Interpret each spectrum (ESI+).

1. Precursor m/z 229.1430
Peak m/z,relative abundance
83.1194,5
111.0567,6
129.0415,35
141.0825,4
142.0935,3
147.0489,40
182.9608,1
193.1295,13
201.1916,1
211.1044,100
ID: Tentative composition C12H21O4+. This scan alone may not settle the call. Much of the strong signal is not assigned to this ion. tR 6.6 min.

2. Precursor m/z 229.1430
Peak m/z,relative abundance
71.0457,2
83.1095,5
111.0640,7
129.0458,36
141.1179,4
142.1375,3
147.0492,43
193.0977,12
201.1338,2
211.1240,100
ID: Tentative composition C12H21O4+. This scan alone may not settle the call. Much of the strong signal is not assigned to this ion. tR 6.6 min.

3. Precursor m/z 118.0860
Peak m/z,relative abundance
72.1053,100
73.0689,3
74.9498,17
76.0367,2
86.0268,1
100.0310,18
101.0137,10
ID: Tentative composition C5H12NO2+. Much of the strong signal is not assigned to this ion. tR 6.5 min.

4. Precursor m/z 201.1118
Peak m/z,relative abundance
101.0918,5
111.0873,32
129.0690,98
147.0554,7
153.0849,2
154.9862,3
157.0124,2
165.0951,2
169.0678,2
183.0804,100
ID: Tentative composition C10H17O4+. This scan alone may not settle the call. Much of the strong signal is not assigned to this ion. tR 6.5 min.

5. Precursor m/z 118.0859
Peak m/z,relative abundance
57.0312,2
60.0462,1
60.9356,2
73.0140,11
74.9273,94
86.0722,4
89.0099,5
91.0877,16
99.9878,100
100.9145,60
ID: Tentative composition C5H12NO2+. Much of the strong signal is not assigned to this ion. tR 6.6 min.

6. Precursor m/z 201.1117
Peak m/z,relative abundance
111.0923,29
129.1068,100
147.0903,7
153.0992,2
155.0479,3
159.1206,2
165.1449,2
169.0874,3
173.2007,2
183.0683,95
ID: Tentative composition C10H17O4+. This scan alone may not settle the call. Much of the strong signal is not assigned to this ion. tR 6.6 min.

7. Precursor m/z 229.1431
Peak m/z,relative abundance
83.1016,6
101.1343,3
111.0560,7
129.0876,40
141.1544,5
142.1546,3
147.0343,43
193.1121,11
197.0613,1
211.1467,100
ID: Tentative composition C12H21O4+. This scan alone may not settle the call. Much of the strong signal is not assigned to this ion. tR 6.5 min.

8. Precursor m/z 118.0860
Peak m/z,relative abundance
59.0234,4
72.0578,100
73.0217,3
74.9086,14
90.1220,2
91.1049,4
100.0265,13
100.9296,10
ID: Tentative composition C5H12NO2+. Confidence 0.82. tR 6.5 min.

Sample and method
Species: Homo sapiens
Instrument: LTQ Orbitrap Velos (Thermo Scientific)
Material: maternal plasma
Dataset: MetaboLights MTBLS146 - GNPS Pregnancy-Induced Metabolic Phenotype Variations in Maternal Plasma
